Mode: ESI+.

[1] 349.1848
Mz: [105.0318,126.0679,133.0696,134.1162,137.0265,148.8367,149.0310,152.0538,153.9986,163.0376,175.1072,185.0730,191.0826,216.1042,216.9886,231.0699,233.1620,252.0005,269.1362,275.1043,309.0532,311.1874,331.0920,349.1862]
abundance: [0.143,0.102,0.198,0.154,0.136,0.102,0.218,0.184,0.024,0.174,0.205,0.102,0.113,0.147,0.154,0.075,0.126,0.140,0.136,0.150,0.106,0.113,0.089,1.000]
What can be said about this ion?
Ion formula probably C14H30NaO8+. This ion alone may not settle the call. Retention time: 2.4 min.

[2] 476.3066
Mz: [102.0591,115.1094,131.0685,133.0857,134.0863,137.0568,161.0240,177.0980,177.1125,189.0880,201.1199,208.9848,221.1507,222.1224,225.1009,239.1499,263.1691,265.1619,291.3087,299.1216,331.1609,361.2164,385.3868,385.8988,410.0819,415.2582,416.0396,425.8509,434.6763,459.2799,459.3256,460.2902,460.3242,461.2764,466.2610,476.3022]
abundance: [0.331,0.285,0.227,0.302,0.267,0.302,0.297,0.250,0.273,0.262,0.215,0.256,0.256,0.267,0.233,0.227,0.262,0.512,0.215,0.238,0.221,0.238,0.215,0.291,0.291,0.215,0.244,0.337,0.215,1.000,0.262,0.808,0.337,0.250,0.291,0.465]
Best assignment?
Ion formula probably C20H46NO11+. This ion alone may not settle the call. Some main peaks are unassigned, so the spectrum may be mixed. Retention time: 2.7 min.

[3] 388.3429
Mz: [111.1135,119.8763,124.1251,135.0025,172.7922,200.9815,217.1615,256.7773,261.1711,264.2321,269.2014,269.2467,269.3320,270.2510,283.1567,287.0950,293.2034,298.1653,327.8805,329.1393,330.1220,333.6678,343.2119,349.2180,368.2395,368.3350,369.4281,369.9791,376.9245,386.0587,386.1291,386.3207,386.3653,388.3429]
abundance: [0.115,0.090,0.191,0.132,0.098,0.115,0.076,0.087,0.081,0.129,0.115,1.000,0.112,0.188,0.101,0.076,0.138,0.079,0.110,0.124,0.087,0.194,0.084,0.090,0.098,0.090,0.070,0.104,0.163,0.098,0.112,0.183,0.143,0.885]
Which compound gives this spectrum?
Ion formula probably C22H46NO4+. Retention time: 5.7 min.

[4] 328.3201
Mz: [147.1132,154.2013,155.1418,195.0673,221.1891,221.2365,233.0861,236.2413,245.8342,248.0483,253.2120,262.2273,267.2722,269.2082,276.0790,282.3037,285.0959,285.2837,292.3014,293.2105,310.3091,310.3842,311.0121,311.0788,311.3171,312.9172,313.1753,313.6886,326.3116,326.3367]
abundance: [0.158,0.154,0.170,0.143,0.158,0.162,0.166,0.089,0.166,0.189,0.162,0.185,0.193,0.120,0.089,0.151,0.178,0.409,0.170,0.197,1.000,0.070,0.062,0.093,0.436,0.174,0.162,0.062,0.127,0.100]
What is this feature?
Ion formula probably C20H42NO2+. Some main peaks are unassigned, so the spectrum may be mixed. Retention time: 6.1 min.

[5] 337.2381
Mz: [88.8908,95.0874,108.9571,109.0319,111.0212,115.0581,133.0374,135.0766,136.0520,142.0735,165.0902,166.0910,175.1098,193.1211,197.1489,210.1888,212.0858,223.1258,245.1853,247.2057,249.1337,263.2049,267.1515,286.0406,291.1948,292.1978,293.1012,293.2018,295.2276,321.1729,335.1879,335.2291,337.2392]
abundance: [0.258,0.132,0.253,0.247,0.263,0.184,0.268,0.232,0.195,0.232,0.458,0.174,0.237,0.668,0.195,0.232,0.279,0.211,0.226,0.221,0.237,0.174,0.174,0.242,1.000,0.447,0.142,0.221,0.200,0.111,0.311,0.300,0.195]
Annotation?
Ion formula probably C20H33O4+. Some main peaks are unassigned, so the spectrum may be mixed. Retention time: 7.1 min.

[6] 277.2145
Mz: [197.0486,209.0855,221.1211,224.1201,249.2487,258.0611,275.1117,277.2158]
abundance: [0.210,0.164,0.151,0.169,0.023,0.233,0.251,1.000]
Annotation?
Ion formula probably C16H30NaO2+. This ion alone may not settle the call. Retention time: 7.3 min.

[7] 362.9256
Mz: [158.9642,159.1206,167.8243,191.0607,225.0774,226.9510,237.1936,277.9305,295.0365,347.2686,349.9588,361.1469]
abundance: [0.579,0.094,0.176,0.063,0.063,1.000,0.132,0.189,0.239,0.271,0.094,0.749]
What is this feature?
Reads as inorganic or metal-containing ion. A better scan would help confirm this. Confidence 0.65. Retention time: 10.1 min.

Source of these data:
Organism: Homo sapiens
MS platform: maXis
Preparation in this study: Moist swabs (50% ethanol), extracted in ethanol-water (1:1); reverse-phase C18 LC, ESI positive, Bruker maXis Impact MS/MS.
Material: skin swab
Clinical group: healthy
Extract: ethanol-water (1:1)
Method: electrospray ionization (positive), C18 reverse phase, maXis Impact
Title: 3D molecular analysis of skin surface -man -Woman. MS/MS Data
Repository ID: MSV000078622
